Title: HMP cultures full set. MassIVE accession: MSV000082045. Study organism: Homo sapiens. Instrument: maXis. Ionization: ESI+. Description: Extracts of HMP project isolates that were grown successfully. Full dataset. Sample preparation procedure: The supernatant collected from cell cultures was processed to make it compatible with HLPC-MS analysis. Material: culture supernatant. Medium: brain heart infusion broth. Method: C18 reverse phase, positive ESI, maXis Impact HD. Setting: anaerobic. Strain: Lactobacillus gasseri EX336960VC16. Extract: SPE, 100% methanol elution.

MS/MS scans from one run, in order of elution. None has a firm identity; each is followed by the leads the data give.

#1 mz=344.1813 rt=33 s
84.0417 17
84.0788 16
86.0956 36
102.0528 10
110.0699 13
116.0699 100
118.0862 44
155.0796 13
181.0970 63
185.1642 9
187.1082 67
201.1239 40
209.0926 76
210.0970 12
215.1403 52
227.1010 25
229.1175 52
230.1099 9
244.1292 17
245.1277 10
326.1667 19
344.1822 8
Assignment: Tentatively Glu-Val-Pro, CC(C)C(NC(=O)C(N)CCC(=O)O)C(=O)N1CCCC1C(=O)O or a related isomer (C15H25N3O6, [M+H]+). Likely class: Carboxylic acids and derivatives. Confidence 0.68.
Possible structures for C15H25N3O6 [M+H]+ (probability): 0.68 Glu-Val-Pro, CC(C)C(NC(=O)C(N)CCC(=O)O)C(=O)N1CCCC1C(=O)O | 0.32 not listed
Annotated peaks: 86.0956 = C5H12N+ | 110.0699 = C5H8N3+ | 116.0699 = C5H10NO2+ | 118.0862 = C5H12NO2+ | 155.0796 = C7H11N2O2+ | 181.0970 = C9H13N2O2+ | 185.1642 = C10H21N2O+ | 187.1082 = C11H13N3+• | 201.1239 = C12H15N3+• | 209.0926 = C13H11N3+• | 215.1403 = C13H17N3+• | 227.1010 = C10H15N2O4+ | 229.1175 = C10H17N2O4+ | 245.1277 = C14H17N2O2+ (loss of CH9NO4) | 326.1667 = C15H24N3O5+ (loss of H2O) | 344.1822 = C15H26N3O6+ precursor

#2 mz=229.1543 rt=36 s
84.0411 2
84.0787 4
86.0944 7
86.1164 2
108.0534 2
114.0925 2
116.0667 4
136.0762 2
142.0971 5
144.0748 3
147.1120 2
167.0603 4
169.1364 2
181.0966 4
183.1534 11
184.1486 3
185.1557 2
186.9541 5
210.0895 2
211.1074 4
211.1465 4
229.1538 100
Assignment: The ion is C11H21N2O3+. A better scan would help confirm this.

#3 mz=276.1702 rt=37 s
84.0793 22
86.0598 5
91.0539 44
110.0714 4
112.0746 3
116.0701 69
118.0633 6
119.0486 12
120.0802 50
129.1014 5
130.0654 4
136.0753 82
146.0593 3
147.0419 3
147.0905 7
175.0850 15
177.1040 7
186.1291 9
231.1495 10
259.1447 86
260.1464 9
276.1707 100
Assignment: The ion is C15H22N3O2+. Confidence 1.00.
Possible structures for C15H21N3O2 [M+H]+ (probability): 0.41 3-(4-aminobutyl)-6-benzylpiperazine-2,5-dione, NCCCCC1NC(=O)C(Cc2ccccc2)NC1=O | 0.59 not listed
Annotated peaks: 84.0793 = C5H10N+ | 86.0598 = C4H8NO+ | 91.0539 = C7H7+ | 110.0714 = C5H8N3+ | 116.0701 = C5H10NO2+ | 118.0633 = C8H8N+ | 119.0486 = C8H7O+ | 129.1014 = C6H13N2O+ | 130.0654 = C9H8N+ | 136.0753 = C8H10NO+ | 147.0905 = C9H11N2+ | 175.0850 = C10H11N2O+ | 231.1495 = C14H19N2O+ (loss of CH3NO) | 276.1707 = C15H22N3O2+ precursor

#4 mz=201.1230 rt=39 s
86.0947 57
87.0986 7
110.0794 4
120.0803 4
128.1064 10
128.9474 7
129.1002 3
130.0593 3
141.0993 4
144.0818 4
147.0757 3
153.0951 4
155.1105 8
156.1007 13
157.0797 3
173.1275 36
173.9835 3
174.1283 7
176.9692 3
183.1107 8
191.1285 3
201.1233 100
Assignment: C9H17N2O3+; most likely C9H16N2O3 as [M+H]+. No structure assigned. Confidence 0.82.
Annotated peaks: 86.0947 = C5H12N+ | 128.1064 = C7H14NO+ (loss of C2H3NO2) | 147.0757 = C5H11N2O3+ (loss of C4H6) | 156.1007 = C8H14NO2+ (loss of CH3NO) | 173.1275 = C8H17N2O2+ (loss of CO) | 183.1107 = C9H15N2O2+ (loss of H2O) | 201.1233 = C9H17N2O3+ precursor

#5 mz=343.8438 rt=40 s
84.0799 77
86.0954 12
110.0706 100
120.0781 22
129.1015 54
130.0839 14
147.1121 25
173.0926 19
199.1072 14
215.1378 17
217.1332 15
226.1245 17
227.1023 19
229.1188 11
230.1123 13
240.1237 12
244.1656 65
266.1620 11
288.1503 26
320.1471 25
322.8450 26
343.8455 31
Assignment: Small ions: 86.0954 C5H12N+, 84.0799 C5H10N+. Often a marker: 84.0799 (lysine or pipecolate immonium); isomers are possible.

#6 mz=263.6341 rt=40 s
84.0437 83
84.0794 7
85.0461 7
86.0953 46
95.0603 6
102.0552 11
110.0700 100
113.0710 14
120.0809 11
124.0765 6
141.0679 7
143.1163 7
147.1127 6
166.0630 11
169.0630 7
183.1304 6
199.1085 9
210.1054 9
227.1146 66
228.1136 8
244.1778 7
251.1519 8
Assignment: Unassigned.

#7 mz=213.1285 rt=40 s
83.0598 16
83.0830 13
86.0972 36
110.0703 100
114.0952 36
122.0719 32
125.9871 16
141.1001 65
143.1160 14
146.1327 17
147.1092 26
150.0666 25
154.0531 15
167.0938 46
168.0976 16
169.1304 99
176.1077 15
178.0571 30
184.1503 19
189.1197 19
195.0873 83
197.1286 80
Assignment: Precursor loses C3H9N to 154.0531.

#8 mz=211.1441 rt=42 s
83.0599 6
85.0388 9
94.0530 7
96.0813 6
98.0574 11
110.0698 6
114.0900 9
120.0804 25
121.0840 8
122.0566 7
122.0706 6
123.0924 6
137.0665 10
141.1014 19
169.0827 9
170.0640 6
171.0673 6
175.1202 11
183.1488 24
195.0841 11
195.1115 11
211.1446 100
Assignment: C11H19N2O2+; most likely C11H18N2O2 as [M+H]+. No structure assigned.

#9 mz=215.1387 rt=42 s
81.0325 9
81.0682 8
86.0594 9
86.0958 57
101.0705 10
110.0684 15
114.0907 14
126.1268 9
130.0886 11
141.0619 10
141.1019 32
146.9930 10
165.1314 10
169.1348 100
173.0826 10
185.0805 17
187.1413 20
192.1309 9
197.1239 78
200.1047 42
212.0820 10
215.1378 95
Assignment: C10H19N2O3+; most likely C10H18N2O3 as [M+H]+. No structure assigned.

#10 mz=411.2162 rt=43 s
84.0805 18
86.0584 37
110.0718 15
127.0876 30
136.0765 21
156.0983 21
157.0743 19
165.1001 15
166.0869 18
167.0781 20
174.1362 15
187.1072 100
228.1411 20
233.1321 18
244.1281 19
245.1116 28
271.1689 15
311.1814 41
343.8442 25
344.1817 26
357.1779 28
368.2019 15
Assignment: Small ions: 86.0584 C4H8NO+, 84.0805 C5H10N+. Often a marker: 84.0805 (lysine or pipecolate immonium); isomers are possible.

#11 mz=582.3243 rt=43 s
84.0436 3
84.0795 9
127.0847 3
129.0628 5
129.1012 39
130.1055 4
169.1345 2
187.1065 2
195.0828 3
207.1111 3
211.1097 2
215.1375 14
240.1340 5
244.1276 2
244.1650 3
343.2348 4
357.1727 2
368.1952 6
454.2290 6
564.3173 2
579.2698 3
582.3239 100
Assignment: C26H44N7O8+; most likely C26H43N7O8 as [M+H]+. No structure assigned. Confidence 0.79.
Possible structures for C26H43N7O8 [M+H]+ (probability): 0.14 CC(C)C(NC(=O)C1CCCN1C(=O)C(CCCCN)NC(=O)C(CCC(N)=O)NC(=O)C1CCC(=O)N1)C(=O)O (in silico) | 0.86 not listed
Annotated peaks: 84.0436 = C4H6NO+ | 84.0795 = C5H10N+ | 129.1012 = C6H13N2O+ | 187.1065 = C8H15N2O3+ | 207.1111 = C11H15N2O2+ | 211.1097 = C15H15O+ | 215.1375 = C10H19N2O3+ | 240.1340 = C11H18N3O3+ | 244.1650 = C11H22N3O3+ | 343.2348 = C21H31N2O2+ | 582.3239 = C26H44N7O8+ precursor

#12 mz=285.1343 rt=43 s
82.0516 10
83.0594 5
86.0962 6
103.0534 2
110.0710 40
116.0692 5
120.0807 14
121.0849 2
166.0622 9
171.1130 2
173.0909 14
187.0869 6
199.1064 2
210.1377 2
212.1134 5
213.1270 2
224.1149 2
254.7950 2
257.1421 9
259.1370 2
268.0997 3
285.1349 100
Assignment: Tentatively CYCLO(-HIS-PHE), O=C1NC(Cc2cnc[nH]2)C(=O)NC1Cc1ccccc1 or a related isomer (C15H16N4O2, [M+H]+). Confidence 0.65.
Possible structures (probability): 0.65 CYCLO(-HIS-PHE), O=C1NC(Cc2cnc[nH]2)C(=O)NC1Cc1ccccc1 as [M+H]+ | 0.09 Phe-his, NC(Cc1ccccc1)C(=O)NC(Cc1cnc[nH]1)C(=O)O as [M+H-H2O]+ | 0.26 not listed
Annotated peaks: 83.0594 = C4H7N2+ | 86.0962 = C5H12N+ | 103.0534 = C8H7+ | 110.0710 = C5H8N3+ | 116.0692 = C5H10NO2+ | 187.0869 = C11H11N2O+ (loss of C4H6N2O) | 285.1349 = C15H17N4O2+ precursor

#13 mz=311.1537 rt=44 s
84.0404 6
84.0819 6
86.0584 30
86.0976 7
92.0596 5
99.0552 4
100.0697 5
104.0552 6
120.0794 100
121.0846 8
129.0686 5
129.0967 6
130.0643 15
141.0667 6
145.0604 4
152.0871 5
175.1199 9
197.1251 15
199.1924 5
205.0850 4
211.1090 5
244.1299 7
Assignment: Small ions: 130.0643 C9H8N+, 86.0584 C4H8NO+. Often a marker: 130.0643 (indole methylene); isomers are possible.

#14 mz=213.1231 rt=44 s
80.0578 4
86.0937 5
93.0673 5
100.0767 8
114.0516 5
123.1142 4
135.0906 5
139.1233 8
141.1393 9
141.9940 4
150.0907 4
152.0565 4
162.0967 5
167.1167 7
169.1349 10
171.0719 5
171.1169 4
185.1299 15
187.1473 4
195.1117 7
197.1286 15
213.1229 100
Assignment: C10H17N2O3+; most likely C10H16N2O3 as [M+H]+. No structure assigned.

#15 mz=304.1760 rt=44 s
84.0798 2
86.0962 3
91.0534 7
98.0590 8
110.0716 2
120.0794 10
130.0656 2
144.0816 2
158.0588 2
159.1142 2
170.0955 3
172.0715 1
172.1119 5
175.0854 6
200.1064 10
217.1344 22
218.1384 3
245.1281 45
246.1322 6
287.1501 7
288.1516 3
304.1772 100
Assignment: Likely N=C(N)NCCCC1NC(=O)C(Cc2ccccc2)NC1=O or a close isomer (C15H21N5O2, [M+H]+). Likely class: Carboxylic acids and derivatives. Confidence 0.77.
Possible structures for C15H21N5O2 [M+H]+ (probability): 0.77 N=C(N)NCCCC1NC(=O)C(Cc2ccccc2)NC1=O | 0.23 not listed
Annotated peaks: 86.0962 = C5H12N+ | 91.0534 = C7H7+ | 98.0590 = C5H8NO+ | 110.0716 = C5H8N3+ | 130.0656 = C9H8N+ | 158.0588 = C10H8NO+ | 170.0955 = C12H12N+ | 172.1119 = C12H14N+ | 175.0854 = C10H11N2O+ | 200.1064 = C13H14NO+ | 245.1281 = C14H17N2O2+ (loss of CH5N3) | 287.1501 = C15H19N4O2+ (loss of NH3) | 304.1772 = C15H22N5O2+ precursor

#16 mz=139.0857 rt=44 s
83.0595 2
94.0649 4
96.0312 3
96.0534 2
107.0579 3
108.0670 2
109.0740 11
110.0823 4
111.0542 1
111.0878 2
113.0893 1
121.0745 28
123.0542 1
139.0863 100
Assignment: C7H11N2O+; most likely C7H10N2O as [M+H]+. No structure assigned. Confidence 0.90.
Possible structures for C7H10N2O [M+H]+ (probability): 0.30 2-(3-methylpyrazin-2-yl)ethanol, Cc1nccnc1CCO | 0.21 2-(6-methylpyrazin-2-yl)ethanol, Cc1cncc(CCO)n1 | 0.05 2-(5-methylpyrazin-2-yl)ethanol, Cc1cnc(CCO)cn1 | 0.03 3-(2-methyl-1H-imidazol-5-yl)prop-2-en-1-ol, Cc1ncc(C=CCO)[nH]1 | 0.41 not listed
Annotated peaks: 83.0595 = C4H7N2+ (loss of C3H4O) | 94.0649 = C6H8N+ (loss of CH3NO) | 96.0312 = C4H4N2O+• | 111.0542 = C5H7N2O+ (loss of C2H4) | 121.0745 = C7H9N2+ (loss of H2O) | 123.0542 = C6H7N2O+ (loss of CH4) | 139.0863 = C7H11N2O+ precursor

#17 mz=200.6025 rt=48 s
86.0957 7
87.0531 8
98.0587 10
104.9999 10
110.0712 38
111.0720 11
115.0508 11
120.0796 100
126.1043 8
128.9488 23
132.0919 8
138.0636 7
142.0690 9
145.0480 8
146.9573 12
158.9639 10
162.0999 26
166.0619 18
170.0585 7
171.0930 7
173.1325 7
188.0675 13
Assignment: Unassigned.

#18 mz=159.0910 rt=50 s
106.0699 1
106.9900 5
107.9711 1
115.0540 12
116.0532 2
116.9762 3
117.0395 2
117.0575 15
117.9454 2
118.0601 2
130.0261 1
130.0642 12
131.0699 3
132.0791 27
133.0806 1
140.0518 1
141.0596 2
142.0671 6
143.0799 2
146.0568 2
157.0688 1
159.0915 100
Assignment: C10H11N2+; most likely C10H10N2 as [M+H]+. No structure assigned. A better scan would help confirm this. Confidence 0.90.
Possible structures for C10H10N2 [M+H]+ (probability): 0.26 1,2,3,4-tetrahydropyrrolo[2,3-b]indole, c1ccc2c3c([nH]c2c1)NCC3 | 0.06 4-(1H-pyridin-4-ylidene)-1H-pyridine, C1=CC(=C2C=CNC=C2)C=CN1 | 0.04 3-(aziridin-2-yl)-1H-indole, c1ccc2c(C3CN3)c[nH]c2c1 | 0.04 1,2,3,4-tetrahydropyrrolo[3,4-b]indole, c1ccc2c3c([nH]c2c1)CNC3 | 0.03 2-(1H-indol-3-yl)ethanimine, N=CCc1c[nH]c2ccccc12 | 0.57 not listed
Annotated peaks: 115.0540 = C9H7+ (loss of CH4N2) | 117.0575 = C8H7N+• | 130.0642 = C9H8N+ (loss of CH3N) | 132.0791 = C9H10N+ (loss of HCN) | 159.0915 = C10H11N2+ precursor

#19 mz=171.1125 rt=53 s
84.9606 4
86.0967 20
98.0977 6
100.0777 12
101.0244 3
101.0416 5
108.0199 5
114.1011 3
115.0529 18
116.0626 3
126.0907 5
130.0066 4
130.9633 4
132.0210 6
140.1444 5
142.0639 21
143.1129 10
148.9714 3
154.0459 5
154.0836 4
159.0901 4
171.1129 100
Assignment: C8H15N2O2+; most likely C8H14N2O2 as [M+H]+. No structure assigned.

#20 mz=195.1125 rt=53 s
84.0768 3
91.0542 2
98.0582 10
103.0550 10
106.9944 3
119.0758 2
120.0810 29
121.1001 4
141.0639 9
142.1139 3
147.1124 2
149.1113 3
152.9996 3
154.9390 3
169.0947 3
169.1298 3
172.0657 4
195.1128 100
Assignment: C10H15N2O2+; most likely C10H14N2O2 as [M+H]+. No structure assigned. Confidence 0.86.
Possible structures for C10H14N2O2 [M+H]+ (probability): 0.14 methyl N-[2-(4-aminophenyl)ethyl]carbamate, COC(=O)NCCc1ccc(N)cc1 | 0.03 methyl N-[2-(2-aminophenyl)ethyl]carbamate, COC(=O)NCCc1ccccc1N | 0.83 not listed
Annotated peaks: 91.0542 = C7H7+ | 121.1001 = C9H13+ (loss of CH2N2O2) | 141.0639 = C6H9N2O2+ (loss of C4H6) | 195.1128 = C10H15N2O2+ precursor

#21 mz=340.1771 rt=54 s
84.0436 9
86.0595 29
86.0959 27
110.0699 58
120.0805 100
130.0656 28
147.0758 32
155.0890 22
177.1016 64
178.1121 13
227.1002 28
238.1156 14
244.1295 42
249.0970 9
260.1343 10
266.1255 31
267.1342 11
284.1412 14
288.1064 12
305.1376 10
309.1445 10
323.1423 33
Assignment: Tentatively Alogliptin, Cn1c(=O)cc(N2CCCC(N)C2)n(Cc2ccccc2C#N)c1=O (C18H21N5O2, [M+H]+). A better scan would help confirm this. Confidence 0.55.
Possible structures for C18H21N5O2 [M+H]+ (probability): 0.55 Alogliptin, Cn1c(=O)cc(N2CCCC(N)C2)n(Cc2ccccc2C#N)c1=O | 0.45 not listed
Annotated peaks: 84.0436 = C4H6NO+ | 86.0595 = C4H8NO+ | 86.0959 = C5H12N+ | 110.0699 = C5H8N3+ | 130.0656 = C9H8N+ | 177.1016 = C10H13N2O+ | 244.1295 = C13H16N4O+• | 266.1255 = C16H16N3O+ (loss of C2H6N2O) | 267.1342 = C16H17N3O+• | 305.1376 = C18H17N4O+ (loss of H2O + NH3)

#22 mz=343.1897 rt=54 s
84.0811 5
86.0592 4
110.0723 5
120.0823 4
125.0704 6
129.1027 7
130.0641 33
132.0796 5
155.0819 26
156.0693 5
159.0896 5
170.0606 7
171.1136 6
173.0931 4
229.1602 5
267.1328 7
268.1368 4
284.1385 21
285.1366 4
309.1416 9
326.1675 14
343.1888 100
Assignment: Small ions: 132.0796 C9H10N+, 130.0641 C9H8N+, 129.1027 C6H13N2O+, 86.0592 C4H8NO+, 84.0811 C5H10N+. Often a marker: 130.0641 (indole methylene), 84.0811 (lysine or pipecolate immonium); isomers are possible.
